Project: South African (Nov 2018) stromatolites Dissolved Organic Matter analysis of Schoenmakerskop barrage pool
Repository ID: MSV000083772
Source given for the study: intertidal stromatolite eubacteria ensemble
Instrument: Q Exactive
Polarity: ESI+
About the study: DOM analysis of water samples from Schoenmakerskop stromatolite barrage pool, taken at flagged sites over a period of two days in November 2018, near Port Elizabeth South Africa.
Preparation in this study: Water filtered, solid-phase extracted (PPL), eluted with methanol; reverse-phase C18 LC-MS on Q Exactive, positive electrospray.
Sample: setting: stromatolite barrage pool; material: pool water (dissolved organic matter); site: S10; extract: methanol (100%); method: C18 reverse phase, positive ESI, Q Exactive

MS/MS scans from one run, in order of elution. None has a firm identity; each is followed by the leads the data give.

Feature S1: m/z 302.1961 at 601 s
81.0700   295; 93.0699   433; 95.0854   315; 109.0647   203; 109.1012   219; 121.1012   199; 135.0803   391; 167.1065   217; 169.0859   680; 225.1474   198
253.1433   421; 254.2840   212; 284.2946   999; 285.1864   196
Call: Ion C15H28NO5+, likely [M+NH4]+ of C15H24O5; structure open. (p = 0.91).
Peak assignments: 81.0700 = C6H9+; 93.0699 = C7H9+; 95.0854 = C7H11+; 109.0647 = C7H9O+; 109.1012 = C8H13+; 135.0803 = C9H11O+; 167.1065 = C10H15O2+; 169.0859 = C9H13O3+; 253.1433 = C14H21O4+

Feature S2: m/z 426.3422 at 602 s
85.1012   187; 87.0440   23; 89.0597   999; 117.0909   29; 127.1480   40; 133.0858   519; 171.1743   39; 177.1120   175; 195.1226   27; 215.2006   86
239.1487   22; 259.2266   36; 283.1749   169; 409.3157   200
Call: [M+NH4]+ of C21H44O7; best candidate, uncertain: CCCCCCCCCOCCOCCOCCOCCOCCOCCO. Likely class: Organooxygen compounds. (p = 0.66).
Structure candidates for C21H44O7 [M+NH4]+, most likely first: CCCCCCCCCOCCOCCOCCOCCOCCOCCO 66%; something else 34%
Peak assignments: 85.1012 = C6H13+; 89.0597 = C4H9O2+; 133.0858 = C6H13O3+; 177.1120 = C8H17O4+; 215.2006 = C13H27O2+; 283.1749 = C12H27O7+; 409.3157 = C21H45O7+

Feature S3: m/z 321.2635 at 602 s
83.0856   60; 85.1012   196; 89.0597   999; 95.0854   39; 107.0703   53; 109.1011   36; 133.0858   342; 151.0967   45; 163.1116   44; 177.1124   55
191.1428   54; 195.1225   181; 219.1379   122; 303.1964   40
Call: Tentatively 2-[2-[2-(2-nonoxyethoxy)ethoxy]ethoxy]ethanol, CCCCCCCCCOCCOCCOCCOCCO or a related isomer (C17H36O5, [M+H]+). Likely class: Organooxygen compounds. (p = 0.51).
Structure candidates for C17H36O5 [M+H]+, most likely first: 2-[2-[2-(2-nonoxyethoxy)ethoxy]ethoxy]ethanol, CCCCCCCCCOCCOCCOCCOCCO 20%; something else 80%
Peak assignments: 83.0856 = C6H11+; 85.1012 = C6H13+; 107.0703 = C4H11O3+; 151.0967 = C6H15O4+; 163.1116 = C11H15O+; 195.1225 = C8H19O5+

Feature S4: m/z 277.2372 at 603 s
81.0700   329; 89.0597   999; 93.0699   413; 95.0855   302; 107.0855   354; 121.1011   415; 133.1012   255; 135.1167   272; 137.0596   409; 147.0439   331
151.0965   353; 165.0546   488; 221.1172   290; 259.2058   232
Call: Tentatively 2-[2-(2-nonoxyethoxy)ethoxy]ethanol, CCCCCCCCCOCCOCCOCCO or a related isomer (C15H32O4, [M+H]+). (p = 0.51).
Structure candidates for C15H32O4 [M+H]+, most likely first: 2-[2-(2-nonoxyethoxy)ethoxy]ethanol, CCCCCCCCCOCCOCCOCCO 33%; something else 67%
Peak assignments: 81.0700 = C6H9+; 93.0699 = C7H9+; 95.0855 = C7H11+; 107.0855 = C8H11+; 133.1012 = C10H13+; 135.1167 = C10H15+; 151.0965 = C6H15O4+

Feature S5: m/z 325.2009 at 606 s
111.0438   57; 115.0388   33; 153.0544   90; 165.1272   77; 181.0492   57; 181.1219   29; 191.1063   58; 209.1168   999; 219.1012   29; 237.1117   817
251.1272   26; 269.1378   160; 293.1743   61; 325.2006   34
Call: Ion C18H29O5+, likely [M+H]+ of C18H28O5; structure open. (p = 0.84).
Peak assignments: 111.0438 = C6H7O2+; 153.0544 = C8H9O3+; 165.1272 = C11H17O+; 181.0492 = C9H9O4+; 191.1063 = C12H15O2+; 209.1168 = C12H17O3+; 237.1117 = C13H17O4+; 269.1378 = C14H21O5+; 293.1743 = C17H25O4+; 325.2006 = precursor

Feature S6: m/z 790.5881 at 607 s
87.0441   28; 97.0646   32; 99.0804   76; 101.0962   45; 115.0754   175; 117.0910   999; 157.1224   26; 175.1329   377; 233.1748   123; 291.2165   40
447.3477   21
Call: Likely CC(O)COC(C)COC(C)COC(C)COC(C)COC(C)COC(C)COC(C)COC(C)COC(C)COC(C)COC(C)COC(C)CO (C39H80O14, [M+NH4]+). Likely class: Organooxygen compounds. (p = 0.76).
Structure candidates for C39H80O14 [M+NH4]+, most likely first: CC(O)COC(C)COC(C)COC(C)COC(C)COC(C)COC(C)COC(C)COC(C)COC(C)COC(C)COC(C)COC(C)CO 76%; something else 24%
Peak assignments: 99.0804 = C6H11O+; 101.0962 = C6H13O+; 115.0754 = C6H11O2+; 117.0910 = C6H13O2+; 175.1329 = C9H19O3+; 233.1748 = C12H25O4+; 291.2165 = C15H31O5+

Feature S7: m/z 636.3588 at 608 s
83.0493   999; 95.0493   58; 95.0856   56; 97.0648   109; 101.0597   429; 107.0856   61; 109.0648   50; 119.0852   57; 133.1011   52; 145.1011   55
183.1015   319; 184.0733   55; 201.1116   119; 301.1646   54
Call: Ion C30H54NO13+, likely [M+NH4]+ of C30H50O13; structure open. (p = 0.77).
Peak assignments: 83.0493 = C5H7O+; 95.0493 = C6H7O+; 95.0856 = C7H11+; 97.0648 = C6H9O+; 101.0597 = C5H9O2+; 107.0856 = C8H11+; 109.0648 = C7H9O+; 119.0852 = C9H11+; 133.1011 = C10H13+; 145.1011 = C11H13+; 183.1015 = C10H15O3+; 201.1116 = C10H17O4+; 301.1646 = C15H25O6+

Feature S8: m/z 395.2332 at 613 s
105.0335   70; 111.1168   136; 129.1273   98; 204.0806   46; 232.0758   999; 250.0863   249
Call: Composition C24H31N2O3+; not identified further. Some main peaks are unassigned, so the spectrum may be mixed.

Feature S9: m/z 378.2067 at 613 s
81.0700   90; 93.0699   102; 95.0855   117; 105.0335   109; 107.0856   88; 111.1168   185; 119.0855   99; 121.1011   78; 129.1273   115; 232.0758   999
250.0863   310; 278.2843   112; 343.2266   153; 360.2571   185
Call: Tentatively 5-Hydroxy-Octocrylen, CCC(CCC(C)O)COC(=O)C(C#N)=C(c1ccccc1)c1ccccc1 or a related isomer (C24H27NO3, [M+H]+). Likely class: Benzene and substituted derivatives. (p = 0.58).
Peak assignments: 81.0700 = C6H9+; 93.0699 = C7H9+; 95.0855 = C7H11+; 105.0335 = C7H5O+; 107.0856 = C8H11+; 111.1168 = C8H15+; 119.0855 = C9H11+; 129.1273 = C8H17O+; 232.0758 = C16H10NO+; 250.0863 = C16H12NO2+

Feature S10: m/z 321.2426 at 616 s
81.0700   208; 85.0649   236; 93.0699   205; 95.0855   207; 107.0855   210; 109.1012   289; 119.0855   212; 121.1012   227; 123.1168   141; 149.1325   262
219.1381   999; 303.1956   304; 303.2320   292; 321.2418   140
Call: Ion C20H33O3+, likely [M+H]+ of C20H32O3; structure open. (p = 0.81).
Peak assignments: 81.0700 = C6H9+; 85.0649 = C5H9O+; 93.0699 = C7H9+; 95.0855 = C7H11+; 107.0855 = C8H11+; 109.1012 = C8H13+; 119.0855 = C9H11+; 123.1168 = C9H15+; 149.1325 = C11H17+; 219.1381 = C14H19O2+; 303.2320 = C20H31O2+; 321.2418 = precursor

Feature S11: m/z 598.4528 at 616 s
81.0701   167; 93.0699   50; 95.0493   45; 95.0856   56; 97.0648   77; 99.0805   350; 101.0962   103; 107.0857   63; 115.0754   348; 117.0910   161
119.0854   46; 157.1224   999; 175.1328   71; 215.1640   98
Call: Ion C30H64NO10+, likely [M+NH4]+ of C30H60O10; structure open. (p = 0.82).
Structure candidates for C30H60O10 [M+NH4]+, most likely first: C=CCOCC(C)OCC(C)OCC(C)OCC(C)OCC(C)OCC(C)OCC(C)OCC(C)OCC(C)O (in silico) 9%; 1,5,9,13,17,21,25,29,33,37-decaoxacyclotetracontane, C1COCCCOCCCOCCCOCCCOCCCOCCCOCCCOCCCOCCCOC1 5%; C=CCOC(C)COC(C)COC(C)COC(C)COC(C)COC(C)COC(C)COC(C)COC(C)CO (in silico) 3%; something else 83%
Peak assignments: 81.0701 = C6H9+; 93.0699 = C7H9+; 95.0493 = C6H7O+; 95.0856 = C7H11+; 97.0648 = C6H9O+; 99.0805 = C6H11O+; 101.0962 = C6H13O+; 107.0857 = C8H11+; 115.0754 = C6H11O2+; 117.0910 = C6H13O2+; 119.0854 = C9H11+; 157.1224 = C9H17O2+; 175.1328 = C9H19O3+; 215.1640 = C12H23O3+

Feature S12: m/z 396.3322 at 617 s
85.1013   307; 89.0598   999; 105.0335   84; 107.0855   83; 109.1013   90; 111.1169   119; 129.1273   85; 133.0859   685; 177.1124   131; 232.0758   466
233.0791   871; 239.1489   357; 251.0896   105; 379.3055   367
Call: Ion C20H46NO6+, likely [M+NH4]+ of C20H42O6; structure open. Likely class: Organooxygen compounds. (p = 0.82).
Structure candidates for C20H42O6 [M+NH4]+, most likely first: 2-[2-[2-[2-(2-decoxyethoxy)ethoxy]ethoxy]ethoxy]ethanol, CCCCCCCCCCOCCOCCOCCOCCOCCO 41%; CC(C)CCCCCCCOCCOCCOCCOCCOCCO 4%; something else 55%
Peak assignments: 85.1013 = C6H13+; 89.0598 = C4H9O2+; 105.0335 = C7H5O+; 107.0855 = C8H11+; 109.1013 = C8H13+; 111.1169 = C8H15+; 129.1273 = C8H17O+; 133.0859 = C6H13O3+; 177.1124 = C8H17O4+; 239.1489 = C10H23O6+; 379.3055 = C20H43O6+

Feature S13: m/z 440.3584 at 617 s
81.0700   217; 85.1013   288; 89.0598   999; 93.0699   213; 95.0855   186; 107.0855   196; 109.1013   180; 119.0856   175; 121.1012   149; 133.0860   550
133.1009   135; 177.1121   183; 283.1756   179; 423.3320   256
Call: Tentatively CCCCCCCCCCOCCOCCOCCOCCOCCOCCO or a related isomer (C22H46O7, [M+NH4]+). Likely class: Organooxygen compounds. (p = 0.50).
Structure candidates for C22H46O7 [M+NH4]+, most likely first: CCCCCCCCCCOCCOCCOCCOCCOCCOCCO 44%; CC(C)CCCCCCCOCCOCCOCCOCCOCCOCCO 5%; something else 51%
Peak assignments: 81.0700 = C6H9+; 85.1013 = C6H13+; 89.0598 = C4H9O2+; 93.0699 = C7H9+; 95.0855 = C7H11+; 107.0855 = C8H11+; 109.1013 = C8H13+; 119.0856 = C9H11+; 133.0860 = C6H13O3+; 133.1009 = C10H13+; 177.1121 = C8H17O4+; 283.1756 = C12H27O7+; 423.3320 = C22H47O7+

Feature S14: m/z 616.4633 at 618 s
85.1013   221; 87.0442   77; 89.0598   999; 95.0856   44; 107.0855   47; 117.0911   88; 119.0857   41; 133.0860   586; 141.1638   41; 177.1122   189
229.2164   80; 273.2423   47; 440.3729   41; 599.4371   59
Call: Tentatively CCCCCCCCCCOCCOCCOCCOCCOCCOCCOCCOCCOCCOCCO or a related isomer (C30H62O11, [M+NH4]+). Likely class: Organooxygen compounds. (p = 0.51).
Structure candidates for C30H62O11 [M+NH4]+, most likely first: CCCCCCCCCCOCCOCCOCCOCCOCCOCCOCCOCCOCCOCCO 35%; something else 65%
Peak assignments: 85.1013 = C6H13+; 87.0442 = C4H7O2+; 89.0598 = C4H9O2+; 95.0856 = C7H11+; 107.0855 = C8H11+; 117.0911 = C6H13O2+; 119.0857 = C9H11+; 133.0860 = C6H13O3+; 141.1638 = C10H21+; 177.1122 = C8H17O4+; 229.2164 = C14H29O2+; 273.2423 = C16H33O3+; 599.4371 = C30H63O11+

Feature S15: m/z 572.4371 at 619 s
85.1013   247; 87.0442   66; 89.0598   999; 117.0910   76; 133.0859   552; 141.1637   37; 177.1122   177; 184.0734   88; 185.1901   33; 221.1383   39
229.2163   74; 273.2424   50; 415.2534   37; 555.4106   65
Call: Tentatively CCCCCCCCCCOCCOCCOCCOCCOCCOCCOCCOCCOCCO or a related isomer (C28H58O10, [M+NH4]+). Likely class: Organooxygen compounds. (p = 0.52).
Structure candidates for C28H58O10 [M+NH4]+, most likely first: CCCCCCCCCCOCCOCCOCCOCCOCCOCCOCCOCCOCCO 52%; CC(C)CCCCCCCOCCOCCOCCOCCOCCOCCOCCOCCOCCO 4%; something else 44%
Peak assignments: 85.1013 = C6H13+; 87.0442 = C4H7O2+; 89.0598 = C4H9O2+; 117.0910 = C6H13O2+; 133.0859 = C6H13O3+; 177.1122 = C8H17O4+; 229.2163 = C14H29O2+; 273.2424 = C16H33O3+; 555.4106 = C28H59O10+

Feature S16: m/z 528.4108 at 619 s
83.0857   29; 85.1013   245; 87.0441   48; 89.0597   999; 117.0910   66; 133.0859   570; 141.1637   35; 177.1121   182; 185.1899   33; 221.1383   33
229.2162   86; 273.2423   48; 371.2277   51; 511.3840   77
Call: Tentatively CCCCCCCCCCOCCOCCOCCOCCOCCOCCOCCOCCO or a related isomer (C26H54O9, [M+NH4]+). Likely class: Organooxygen compounds. (p = 0.70).
Structure candidates for C26H54O9 [M+NH4]+, most likely first: CCCCCCCCCCOCCOCCOCCOCCOCCOCCOCCOCCO 70%; something else 30%
Peak assignments: 85.1013 = C6H13+; 87.0441 = C4H7O2+; 89.0597 = C4H9O2+; 117.0910 = C6H13O2+; 133.0859 = C6H13O3+; 177.1121 = C8H17O4+; 229.2162 = C14H29O2+; 273.2423 = C16H33O3+; 371.2277 = C16H35O9+; 511.3840 = C26H55O9+

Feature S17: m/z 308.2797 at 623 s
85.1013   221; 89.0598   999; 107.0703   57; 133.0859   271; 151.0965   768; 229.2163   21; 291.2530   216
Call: Tentatively 2-[2-(2-decoxyethoxy)ethoxy]ethanol, CCCCCCCCCCOCCOCCOCCO or a related isomer (C16H34O4, [M+NH4]+). Likely class: Organooxygen compounds. (p = 0.56).
Structure candidates for C16H34O4 [M+NH4]+, most likely first: 2-[2-(2-decoxyethoxy)ethoxy]ethanol, CCCCCCCCCCOCCOCCOCCO 56%; 2-[2-[2-(8-methylnonoxy)ethoxy]ethoxy]ethanol, CC(C)CCCCCCCOCCOCCOCCO 11%; something else 33%
Peak assignments: 85.1013 = C6H13+; 107.0703 = C4H11O3+; 151.0965 = C6H15O4+; 291.2530 = C16H35O4+

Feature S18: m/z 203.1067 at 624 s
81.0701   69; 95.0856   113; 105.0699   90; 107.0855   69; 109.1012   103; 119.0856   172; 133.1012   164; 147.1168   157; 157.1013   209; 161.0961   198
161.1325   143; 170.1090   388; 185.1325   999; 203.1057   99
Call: Composition C13H15O2+; not identified further.

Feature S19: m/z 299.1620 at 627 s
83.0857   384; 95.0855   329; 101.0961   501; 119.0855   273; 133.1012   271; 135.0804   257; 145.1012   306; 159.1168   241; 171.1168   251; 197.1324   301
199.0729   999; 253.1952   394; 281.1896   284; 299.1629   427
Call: Likely Bis(2-butoxyethyl) hydrogen phosphate, CCCCOCCOP(=O)(O)OCCOCCCC or a close isomer (C12H27O6P, [M+H]+). Likely class: Organic phosphoric acids and derivatives. (p = 0.80).
Structure candidates for C12H27O6P [M+H]+, most likely first: Bis(2-butoxyethyl) hydrogen phosphate, CCCCOCCOP(=O)(O)OCCOCCCC 30%; something else 70%
Peak assignments: 83.0857 = C6H11+; 95.0855 = C7H11+; 101.0961 = C6H13O+; 119.0855 = C9H11+; 133.1012 = C10H13+; 135.0804 = C9H11O+; 145.1012 = C11H13+; 159.1168 = C12H15+; 199.0729 = C6H16O5P+; 299.1629 = precursor

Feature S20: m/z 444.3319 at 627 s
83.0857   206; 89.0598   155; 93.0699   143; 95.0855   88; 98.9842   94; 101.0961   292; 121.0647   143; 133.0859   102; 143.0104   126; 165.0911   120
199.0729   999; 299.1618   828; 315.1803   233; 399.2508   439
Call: Ion C24H46NO6+, likely [M+NH4]+ of C24H42O6; structure open. Some main peaks are unassigned, so the spectrum may be mixed.

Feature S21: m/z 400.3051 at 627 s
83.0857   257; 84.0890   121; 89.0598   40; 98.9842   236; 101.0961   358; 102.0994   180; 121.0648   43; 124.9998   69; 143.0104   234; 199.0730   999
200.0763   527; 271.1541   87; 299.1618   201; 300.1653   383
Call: Ion C22H42NO5+, likely [M+NH4]+ of C22H38O5; structure open. Some main peaks are unassigned, so the spectrum may be mixed.

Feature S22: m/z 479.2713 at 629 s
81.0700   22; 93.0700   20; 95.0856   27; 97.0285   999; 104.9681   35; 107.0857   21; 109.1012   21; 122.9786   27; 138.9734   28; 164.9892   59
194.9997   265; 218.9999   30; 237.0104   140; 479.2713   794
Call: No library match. Ranked ion formulas (unconfirmed): C20H39N4O9+ 0.36. By mass alone: 97.0285 C5H5O2+.

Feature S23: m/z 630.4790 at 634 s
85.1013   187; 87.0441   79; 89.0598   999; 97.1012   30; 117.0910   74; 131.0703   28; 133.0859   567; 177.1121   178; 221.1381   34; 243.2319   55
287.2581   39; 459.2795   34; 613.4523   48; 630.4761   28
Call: Tentatively CCCCCCCCCCCOCCOCCOCCOCCOCCOCCOCCOCCOCCOCCO or a related isomer (C31H64O11, [M+NH4]+). Likely class: Organooxygen compounds. (p = 0.58).
Structure candidates for C31H64O11 [M+NH4]+, most likely first: CCCCCCCCCCCOCCOCCOCCOCCOCCOCCOCCOCCOCCOCCO 58%; something else 42%
Peak assignments: 85.1013 = C6H13+; 87.0441 = C4H7O2+; 89.0598 = C4H9O2+; 117.0910 = C6H13O2+; 133.0859 = C6H13O3+; 177.1121 = C8H17O4+; 243.2319 = C15H31O2+; 613.4523 = C31H65O11+; 630.4761 = precursor

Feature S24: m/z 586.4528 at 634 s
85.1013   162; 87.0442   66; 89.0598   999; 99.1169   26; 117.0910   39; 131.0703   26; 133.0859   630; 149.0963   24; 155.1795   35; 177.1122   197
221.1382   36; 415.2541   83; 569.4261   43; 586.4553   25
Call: Likely CCCCCCCCCCCOCCOCCOCCOCCOCCOCCOCCOCCOCCO or a close isomer (C29H60O10, [M+NH4]+). Likely class: Organooxygen compounds. (p = 0.70).
Structure candidates for C29H60O10 [M+NH4]+, most likely first: CCCCCCCCCCCOCCOCCOCCOCCOCCOCCOCCOCCOCCO 70%; something else 30%
Peak assignments: 85.1013 = C6H13+; 87.0442 = C4H7O2+; 89.0598 = C4H9O2+; 133.0859 = C6H13O3+; 177.1122 = C8H17O4+; 415.2541 = C18H39O10+; 569.4261 = C29H61O10+; 586.4553 = precursor

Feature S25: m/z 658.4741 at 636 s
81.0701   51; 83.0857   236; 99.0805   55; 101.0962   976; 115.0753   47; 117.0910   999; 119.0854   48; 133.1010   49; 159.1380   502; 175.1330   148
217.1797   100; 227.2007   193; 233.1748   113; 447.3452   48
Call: Ion C32H68NO12+, likely [M+NH4]+ of C32H64O12; structure open. A better scan would help confirm this. (p = 0.91).
Structure candidates for C32H64O12 [M+NH4]+, most likely first: CCCCCCCCCCCC(=O)OCCOCCOCCOCCOCCOCCOCCOCCOCCOCCO 29%; something else 71%
Peak assignments: 81.0701 = C6H9+; 83.0857 = C6H11+; 99.0805 = C6H11O+; 101.0962 = C6H13O+; 115.0753 = C6H11O2+; 117.0910 = C6H13O2+; 119.0854 = C9H11+; 133.1010 = C10H13+; 159.1380 = C9H19O2+; 175.1330 = C9H19O3+; 217.1797 = C12H25O3+; 227.2007 = C14H27O2+; 233.1748 = C12H25O4+

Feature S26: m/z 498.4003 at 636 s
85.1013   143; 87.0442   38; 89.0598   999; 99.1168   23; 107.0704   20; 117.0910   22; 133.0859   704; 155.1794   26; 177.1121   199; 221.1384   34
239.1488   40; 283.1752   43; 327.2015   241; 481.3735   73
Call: Tentatively CCCCCCCCCCCOCCOCCOCCOCCOCCOCCOCCO or a related isomer (C25H52O8, [M+NH4]+). Likely class: Organooxygen compounds. (p = 0.55).
Structure candidates for C25H52O8 [M+NH4]+, most likely first: CCCCCCCCCCCOCCOCCOCCOCCOCCOCCOCCO 55%; something else 45%
Peak assignments: 85.1013 = C6H13+; 89.0598 = C4H9O2+; 133.0859 = C6H13O3+; 177.1121 = C8H17O4+; 239.1488 = C10H23O6+; 283.1752 = C12H27O7+; 327.2015 = C14H31O8+; 481.3735 = C25H53O8+

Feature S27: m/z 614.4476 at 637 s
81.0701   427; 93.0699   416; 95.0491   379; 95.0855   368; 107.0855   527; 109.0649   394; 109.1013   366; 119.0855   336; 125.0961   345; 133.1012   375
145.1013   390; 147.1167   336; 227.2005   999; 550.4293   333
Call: Tentatively CCCCCCCCCCCC(=O)OCCOCCOCCOCCOCCOCCOCCOCCOCCO or a related isomer (C30H60O11, [M+NH4]+). A better scan would help confirm this. (p = 0.51).
Structure candidates for C30H60O11 [M+NH4]+, most likely first: CCCCCCCCCCCC(=O)OCCOCCOCCOCCOCCOCCOCCOCCOCCO 37%; something else 63%
Peak assignments: 81.0701 = C6H9+; 93.0699 = C7H9+; 95.0491 = C6H7O+; 95.0855 = C7H11+; 107.0855 = C8H11+; 109.0649 = C7H9O+; 109.1013 = C8H13+; 119.0855 = C9H11+; 125.0961 = C8H13O+; 133.1012 = C10H13+; 145.1013 = C11H13+; 147.1167 = C11H15+; 227.2005 = C14H27O2+

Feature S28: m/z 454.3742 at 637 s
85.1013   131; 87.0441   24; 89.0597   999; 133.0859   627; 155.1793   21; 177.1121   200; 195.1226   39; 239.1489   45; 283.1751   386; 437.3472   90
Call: Tentatively CCCCCCCCCCCOCCOCCOCCOCCOCCOCCO or a related isomer (C23H48O7, [M+NH4]+). Likely class: Organooxygen compounds. (p = 0.66).
Structure candidates for C23H48O7 [M+NH4]+, most likely first: CCCCCCCCCCCOCCOCCOCCOCCOCCOCCO 66%; something else 34%
Peak assignments: 85.1013 = C6H13+; 89.0597 = C4H9O2+; 133.0859 = C6H13O3+; 177.1121 = C8H17O4+; 239.1489 = C10H23O6+; 283.1751 = C12H27O7+; 437.3472 = C23H49O7+

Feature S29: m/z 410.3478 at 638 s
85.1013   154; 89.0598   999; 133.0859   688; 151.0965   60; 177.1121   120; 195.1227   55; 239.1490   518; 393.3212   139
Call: Tentatively 2-[2-[2-[2-(2-undecoxyethoxy)ethoxy]ethoxy]ethoxy]ethanol, CCCCCCCCCCCOCCOCCOCCOCCOCCO or a related isomer (C21H44O6, [M+NH4]+). Likely class: Organooxygen compounds. (p = 0.66).
Structure candidates for C21H44O6 [M+NH4]+, most likely first: 2-[2-[2-[2-(2-undecoxyethoxy)ethoxy]ethoxy]ethoxy]ethanol, CCCCCCCCCCCOCCOCCOCCOCCOCCO 66%; CC(C)CCCCCCCCOCCOCCOCCOCCOCCO 5%; something else 29%
Peak assignments: 85.1013 = C6H13+; 151.0965 = C6H15O4+; 195.1227 = C8H19O5+; 239.1490 = C10H23O6+; 393.3212 = C21H45O6+
